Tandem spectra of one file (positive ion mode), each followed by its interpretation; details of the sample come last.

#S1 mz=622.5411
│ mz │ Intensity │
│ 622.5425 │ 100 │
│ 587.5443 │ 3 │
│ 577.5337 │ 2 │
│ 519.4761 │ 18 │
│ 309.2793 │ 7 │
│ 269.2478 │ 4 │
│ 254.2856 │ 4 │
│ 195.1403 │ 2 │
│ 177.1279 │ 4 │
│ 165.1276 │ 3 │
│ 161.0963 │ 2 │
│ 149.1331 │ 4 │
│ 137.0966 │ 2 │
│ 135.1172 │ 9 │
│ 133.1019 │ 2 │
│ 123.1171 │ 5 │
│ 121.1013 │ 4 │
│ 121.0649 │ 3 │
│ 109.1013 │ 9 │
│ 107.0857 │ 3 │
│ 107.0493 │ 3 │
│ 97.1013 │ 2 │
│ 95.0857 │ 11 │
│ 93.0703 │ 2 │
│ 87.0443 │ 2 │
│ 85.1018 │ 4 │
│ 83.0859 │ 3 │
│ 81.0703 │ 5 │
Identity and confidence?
Likely formula C38H71NO5 ([M+H]+, ion C38H72NO5+). Confidence 0.71. RT 408 s.
Annotated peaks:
81.0703: C6H9+
83.0859: C6H11+
85.1018: C6H13+
87.0443: C4H7O2+
93.0703: C7H9+
95.0857: C7H11+
97.1013: C7H13+
107.0493: C7H7O+
107.0857: C8H11+
109.1013: C8H13+
121.0649: C8H9O+
121.1013: C9H13+
123.1171: C9H15+
133.1019: C10H13+
135.1172: C10H15+
137.0966: C9H13O+
149.1331: C11H17+
161.0963: C11H13O+
165.1276: C11H17O+
177.1279: C12H17O+
254.2856: C17H36N+
269.2478: C17H33O2+
309.2793: C20H37O2+
519.4761: C34H63O3+
622.5425: precursor

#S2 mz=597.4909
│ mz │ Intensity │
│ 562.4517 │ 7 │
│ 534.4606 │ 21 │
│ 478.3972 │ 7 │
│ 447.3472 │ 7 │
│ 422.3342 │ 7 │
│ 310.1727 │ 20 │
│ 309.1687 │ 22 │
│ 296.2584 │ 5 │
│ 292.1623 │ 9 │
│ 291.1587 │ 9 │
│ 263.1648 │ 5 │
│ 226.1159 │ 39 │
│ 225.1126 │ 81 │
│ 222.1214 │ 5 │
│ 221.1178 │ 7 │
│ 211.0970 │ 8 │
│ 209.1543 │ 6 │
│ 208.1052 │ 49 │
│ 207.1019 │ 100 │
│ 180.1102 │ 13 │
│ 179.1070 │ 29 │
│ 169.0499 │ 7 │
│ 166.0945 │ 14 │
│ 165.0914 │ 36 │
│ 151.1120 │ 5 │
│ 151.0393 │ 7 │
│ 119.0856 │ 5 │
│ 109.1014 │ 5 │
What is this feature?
Likely formula C35H62O6 ([M+NH4]+, ion C35H66NO6+). The selected precursor is its M+1 isotope peak. Confidence 0.85. RT 412 s.

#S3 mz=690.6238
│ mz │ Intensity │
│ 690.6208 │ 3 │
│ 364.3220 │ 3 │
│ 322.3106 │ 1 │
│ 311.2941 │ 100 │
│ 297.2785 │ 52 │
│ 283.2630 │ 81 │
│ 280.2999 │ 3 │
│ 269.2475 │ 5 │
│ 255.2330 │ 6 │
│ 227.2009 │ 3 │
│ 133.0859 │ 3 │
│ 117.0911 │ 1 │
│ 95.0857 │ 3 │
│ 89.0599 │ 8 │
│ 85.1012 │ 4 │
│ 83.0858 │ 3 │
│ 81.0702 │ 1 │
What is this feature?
Candidate ion formulas, none certain: C40H84NO7+ (100% of fragment height). Under C40H84NO7+: assigned ions: 311.2941 C20H39O2+, 297.2785 C19H37O2+, 283.2630 C18H35O2+, 269.2475 C17H33O2+, 255.2330 C16H31O2+, 85.1012 C6H13+. RT 417 s.

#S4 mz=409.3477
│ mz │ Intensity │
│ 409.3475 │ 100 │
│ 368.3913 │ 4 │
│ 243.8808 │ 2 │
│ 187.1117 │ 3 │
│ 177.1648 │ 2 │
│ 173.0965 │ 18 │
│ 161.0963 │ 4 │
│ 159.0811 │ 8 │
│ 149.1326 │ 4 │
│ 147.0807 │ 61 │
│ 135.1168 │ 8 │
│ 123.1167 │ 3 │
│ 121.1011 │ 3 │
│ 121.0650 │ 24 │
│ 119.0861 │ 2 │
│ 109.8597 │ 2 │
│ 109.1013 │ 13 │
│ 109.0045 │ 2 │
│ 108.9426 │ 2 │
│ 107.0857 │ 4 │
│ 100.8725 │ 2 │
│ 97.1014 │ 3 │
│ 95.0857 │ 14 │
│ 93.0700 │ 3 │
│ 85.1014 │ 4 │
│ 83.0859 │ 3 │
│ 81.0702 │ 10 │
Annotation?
Ion formula probably C29H45O+. Confidence 0.74. RT 418 s.
Annotated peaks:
81.0702: C6H9+
83.0859: C6H11+
85.1014: C6H13+
93.0700: C7H9+
95.0857: C7H11+
97.1014: C7H13+
107.0857: C8H11+
109.1013: C8H13+
121.0650: C8H9O+
121.1011: C9H13+
123.1167: C9H15+
135.1168: C10H15+
147.0807: C10H11O+
149.1326: C11H17+
159.0811: C11H11O+
161.0963: C11H13O+
173.0965: C12H13O+
187.1117: C13H15O+
409.3475: precursor

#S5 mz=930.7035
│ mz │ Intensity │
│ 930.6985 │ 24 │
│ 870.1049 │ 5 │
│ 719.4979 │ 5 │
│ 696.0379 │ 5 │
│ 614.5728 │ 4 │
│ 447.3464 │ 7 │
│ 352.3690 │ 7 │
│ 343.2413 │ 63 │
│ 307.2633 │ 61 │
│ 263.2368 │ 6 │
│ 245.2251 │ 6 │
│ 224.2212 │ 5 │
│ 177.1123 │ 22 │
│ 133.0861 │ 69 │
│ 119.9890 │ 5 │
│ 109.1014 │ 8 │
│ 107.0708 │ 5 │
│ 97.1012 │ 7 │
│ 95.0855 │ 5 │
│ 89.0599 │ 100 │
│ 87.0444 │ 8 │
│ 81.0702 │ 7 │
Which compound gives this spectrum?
Fragments with one fitting formula: 133.0861 C6H13O3+, 109.1014 C8H13+, 107.0708 C4H11O3+, 97.1012 C7H13+, 95.0855 C7H11+, 89.0599 C4H9O2+, 87.0444 C4H7O2+, 81.0702 C6H9+. RT 418 s.

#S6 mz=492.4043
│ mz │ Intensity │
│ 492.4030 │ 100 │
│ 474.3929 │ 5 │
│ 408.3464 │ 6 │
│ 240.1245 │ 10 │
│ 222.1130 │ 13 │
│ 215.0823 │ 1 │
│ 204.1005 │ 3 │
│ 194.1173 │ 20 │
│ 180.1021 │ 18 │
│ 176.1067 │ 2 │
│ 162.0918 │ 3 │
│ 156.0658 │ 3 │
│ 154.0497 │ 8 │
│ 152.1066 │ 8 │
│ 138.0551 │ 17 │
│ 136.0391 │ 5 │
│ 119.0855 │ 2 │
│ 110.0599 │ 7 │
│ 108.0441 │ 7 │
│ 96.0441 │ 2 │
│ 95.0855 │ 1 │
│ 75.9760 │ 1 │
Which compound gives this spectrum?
Neutral losses: H2O to 474.3929. Fragments with one fitting formula: 156.0658 C7H10NO3+, 138.0551 C7H8NO2+, 119.0855 C9H11+, 95.0855 C7H11+. RT 438 s.

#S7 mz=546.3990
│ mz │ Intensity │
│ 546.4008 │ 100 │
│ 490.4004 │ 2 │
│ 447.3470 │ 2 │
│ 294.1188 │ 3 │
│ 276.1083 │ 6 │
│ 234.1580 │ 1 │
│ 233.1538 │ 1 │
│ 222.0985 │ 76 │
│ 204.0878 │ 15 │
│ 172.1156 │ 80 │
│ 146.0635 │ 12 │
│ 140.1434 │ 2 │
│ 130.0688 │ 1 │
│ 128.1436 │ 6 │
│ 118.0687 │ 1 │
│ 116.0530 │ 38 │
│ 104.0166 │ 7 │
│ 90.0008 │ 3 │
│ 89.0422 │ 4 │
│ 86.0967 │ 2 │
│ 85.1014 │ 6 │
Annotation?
Fragments with one fitting formula: 128.1436 C8H18N+, 85.1014 C6H13+. RT 440 s.

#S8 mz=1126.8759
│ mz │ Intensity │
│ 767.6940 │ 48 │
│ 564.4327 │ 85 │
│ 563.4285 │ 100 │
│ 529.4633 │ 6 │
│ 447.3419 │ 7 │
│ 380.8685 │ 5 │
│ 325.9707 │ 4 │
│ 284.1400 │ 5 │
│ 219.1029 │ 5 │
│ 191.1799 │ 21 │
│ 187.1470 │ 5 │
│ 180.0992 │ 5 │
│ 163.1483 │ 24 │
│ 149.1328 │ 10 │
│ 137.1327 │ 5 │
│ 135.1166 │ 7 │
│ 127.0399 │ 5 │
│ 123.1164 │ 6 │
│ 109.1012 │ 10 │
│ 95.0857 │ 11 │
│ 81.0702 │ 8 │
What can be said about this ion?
Fragments with one fitting formula: 163.1483 C12H19+, 149.1328 C11H17+, 135.1166 C10H15+, 123.1164 C9H15+, 109.1012 C8H13+, 95.0857 C7H11+, 81.0702 C6H9+. RT 445 s.

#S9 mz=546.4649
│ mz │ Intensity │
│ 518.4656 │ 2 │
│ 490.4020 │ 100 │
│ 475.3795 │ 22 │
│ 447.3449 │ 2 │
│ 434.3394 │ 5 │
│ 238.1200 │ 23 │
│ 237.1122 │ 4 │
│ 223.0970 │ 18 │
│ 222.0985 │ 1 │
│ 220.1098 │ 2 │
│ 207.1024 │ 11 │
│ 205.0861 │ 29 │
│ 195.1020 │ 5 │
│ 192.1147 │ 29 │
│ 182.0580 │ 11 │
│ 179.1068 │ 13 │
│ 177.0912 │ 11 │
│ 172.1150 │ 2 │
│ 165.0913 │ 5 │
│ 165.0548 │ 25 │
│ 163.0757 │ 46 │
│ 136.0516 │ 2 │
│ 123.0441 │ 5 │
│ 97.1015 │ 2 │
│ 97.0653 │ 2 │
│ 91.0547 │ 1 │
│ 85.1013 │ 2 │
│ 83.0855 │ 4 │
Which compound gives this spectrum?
Candidate ion formulas, none certain: C31H65NO4P+ (100% of fragment height). Neutral losses: C4H8 to 490.4020. Fragments with one fitting formula: 123.0441 C7H7O2+. RT 447 s.

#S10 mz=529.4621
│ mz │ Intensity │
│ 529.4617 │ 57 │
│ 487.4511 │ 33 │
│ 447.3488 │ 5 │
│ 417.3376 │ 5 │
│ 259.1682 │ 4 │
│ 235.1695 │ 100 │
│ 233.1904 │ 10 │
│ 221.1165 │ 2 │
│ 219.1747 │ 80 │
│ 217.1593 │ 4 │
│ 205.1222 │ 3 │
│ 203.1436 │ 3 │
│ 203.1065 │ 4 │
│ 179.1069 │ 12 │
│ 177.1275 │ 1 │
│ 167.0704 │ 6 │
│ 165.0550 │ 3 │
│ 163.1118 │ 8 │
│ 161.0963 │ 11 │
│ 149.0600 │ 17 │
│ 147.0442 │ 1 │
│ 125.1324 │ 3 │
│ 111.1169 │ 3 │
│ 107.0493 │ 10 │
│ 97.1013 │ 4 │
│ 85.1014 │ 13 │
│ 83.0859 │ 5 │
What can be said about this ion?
Ion formula probably C35H61O3+. Confidence 0.69. RT 451 s.
Annotated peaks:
83.0859: C6H11+
85.1014: C6H13+
97.1013: C7H13+
107.0493: C7H7O+
149.0600: C9H9O2+
161.0963: C11H13O+
163.1118: C11H15O+
167.0704: C9H11O3+
179.1069: C11H15O2+
219.1747: C15H23O+
233.1904: C16H25O+
235.1695: C15H23O2+
417.3376: C27H45O3+
487.4511: C33H59O2+ (C2H2O lost)
529.4617: precursor
Chance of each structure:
CCCCCCCCCCCCCCCCCCOC(=O)CC(O)c1cc(C(C)(C)C)c(O)c(C(C)(C)C)c1 as [M+H-H2O]+ (0.30)
CCCCCCCCCCCCCCCCCCOC(=O)C=Cc1cc(C(C)(C)C)c(O)c(C(C)(C)C)c1 as [M+H]+ (0.12)
not listed (0.58)

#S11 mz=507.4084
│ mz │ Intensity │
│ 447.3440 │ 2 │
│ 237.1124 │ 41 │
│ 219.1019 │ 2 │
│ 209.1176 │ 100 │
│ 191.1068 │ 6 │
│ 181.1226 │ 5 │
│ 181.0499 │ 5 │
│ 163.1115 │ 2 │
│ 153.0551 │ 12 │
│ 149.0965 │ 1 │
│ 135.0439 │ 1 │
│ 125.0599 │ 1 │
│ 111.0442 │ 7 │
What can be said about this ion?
Candidate ion formulas, none certain: C28H59O5S+ (97% of fragment height). The first would be C28H58O5S as [M+H]+. Under C28H59O5S+: assigned ions: 181.1226 C11H17O2+, 111.0442 C6H7O2+. RT 452 s.

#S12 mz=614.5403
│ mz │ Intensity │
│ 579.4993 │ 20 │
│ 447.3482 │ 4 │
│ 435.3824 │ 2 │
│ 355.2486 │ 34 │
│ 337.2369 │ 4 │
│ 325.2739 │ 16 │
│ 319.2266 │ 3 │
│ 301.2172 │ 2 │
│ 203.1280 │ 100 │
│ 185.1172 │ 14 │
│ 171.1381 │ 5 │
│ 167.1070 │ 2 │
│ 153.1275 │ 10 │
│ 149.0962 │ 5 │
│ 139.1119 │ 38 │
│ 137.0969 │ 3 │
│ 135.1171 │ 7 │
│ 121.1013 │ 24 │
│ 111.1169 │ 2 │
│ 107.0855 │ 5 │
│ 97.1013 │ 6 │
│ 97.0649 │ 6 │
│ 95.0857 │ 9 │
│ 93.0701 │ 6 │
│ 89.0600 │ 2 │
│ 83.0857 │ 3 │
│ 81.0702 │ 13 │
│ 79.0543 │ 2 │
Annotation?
Fragments with one fitting formula: 153.1275 C10H17O+, 149.0962 C10H13O+, 139.1119 C9H15O+, 135.1171 C10H15+, 121.1013 C9H13+, 97.1013 C7H13+, 97.0649 C6H9O+, 95.0857 C7H11+, 93.0701 C7H9+, 81.0702 C6H9+. RT 455 s.

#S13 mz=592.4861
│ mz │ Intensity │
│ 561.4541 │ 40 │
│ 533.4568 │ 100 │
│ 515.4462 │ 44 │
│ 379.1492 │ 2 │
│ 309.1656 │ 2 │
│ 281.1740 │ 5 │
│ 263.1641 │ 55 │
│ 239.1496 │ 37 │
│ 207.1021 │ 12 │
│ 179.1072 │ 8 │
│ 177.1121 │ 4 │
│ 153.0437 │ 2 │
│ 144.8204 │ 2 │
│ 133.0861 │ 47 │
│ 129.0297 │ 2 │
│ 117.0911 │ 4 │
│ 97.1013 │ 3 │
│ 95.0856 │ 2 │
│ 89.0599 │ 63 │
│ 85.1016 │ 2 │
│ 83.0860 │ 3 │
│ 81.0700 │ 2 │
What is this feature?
Fragments with one fitting formula: 133.0861 C6H13O3+, 89.0599 C4H9O2+. RT 459 s.

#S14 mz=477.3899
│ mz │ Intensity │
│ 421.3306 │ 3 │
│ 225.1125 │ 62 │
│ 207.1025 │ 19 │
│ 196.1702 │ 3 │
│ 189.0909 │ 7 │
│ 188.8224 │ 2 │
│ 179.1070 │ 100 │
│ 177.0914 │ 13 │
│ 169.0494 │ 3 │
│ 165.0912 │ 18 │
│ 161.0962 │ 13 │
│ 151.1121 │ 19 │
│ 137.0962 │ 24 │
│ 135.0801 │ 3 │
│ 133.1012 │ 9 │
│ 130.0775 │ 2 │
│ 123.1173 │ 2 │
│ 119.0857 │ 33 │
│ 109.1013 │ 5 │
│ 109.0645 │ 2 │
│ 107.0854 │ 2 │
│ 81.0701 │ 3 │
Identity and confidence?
Candidate ion formulas, none certain: C25H53N2O6+ (98% of fragment height). Fragments with one fitting formula: 151.1121 C10H15O+, 137.0962 C9H13O+, 133.1012 C10H13+, 119.0857 C9H11+, 109.1013 C8H13+. RT 459 s.

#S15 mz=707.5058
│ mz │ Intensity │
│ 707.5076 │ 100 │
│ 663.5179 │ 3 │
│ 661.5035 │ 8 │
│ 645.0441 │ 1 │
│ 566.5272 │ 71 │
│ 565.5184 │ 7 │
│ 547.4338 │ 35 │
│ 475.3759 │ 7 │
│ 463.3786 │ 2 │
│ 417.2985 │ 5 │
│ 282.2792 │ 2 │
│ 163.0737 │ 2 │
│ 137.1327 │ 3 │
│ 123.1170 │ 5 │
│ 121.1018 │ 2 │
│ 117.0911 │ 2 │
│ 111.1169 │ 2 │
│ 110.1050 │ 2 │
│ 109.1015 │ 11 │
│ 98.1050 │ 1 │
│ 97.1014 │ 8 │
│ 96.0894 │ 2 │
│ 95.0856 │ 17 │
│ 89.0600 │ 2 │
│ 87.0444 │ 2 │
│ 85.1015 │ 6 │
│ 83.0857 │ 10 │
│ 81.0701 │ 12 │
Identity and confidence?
Candidate ion formulas, none certain: C39H72NaO9+ (100% of fragment height). Fragments with one fitting formula: 123.1170 C9H15+, 109.1015 C8H13+, 97.1014 C7H13+, 95.0856 C7H11+, 85.1015 C6H13+, 83.0857 C6H11+, 81.0701 C6H9+. RT 461 s.

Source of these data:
Species: Amycolatopsis
Instrument: Q-Exactive
Study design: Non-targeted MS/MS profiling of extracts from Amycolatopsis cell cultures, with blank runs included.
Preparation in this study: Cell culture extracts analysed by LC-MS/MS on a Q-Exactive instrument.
Material: cell culture extract
Method: Q-Exactive LC-MS/MS
Dataset: Amycolatopsis Extracts
Tags: Amycolatopsis, LC-MS/MS, extracts
MassIVE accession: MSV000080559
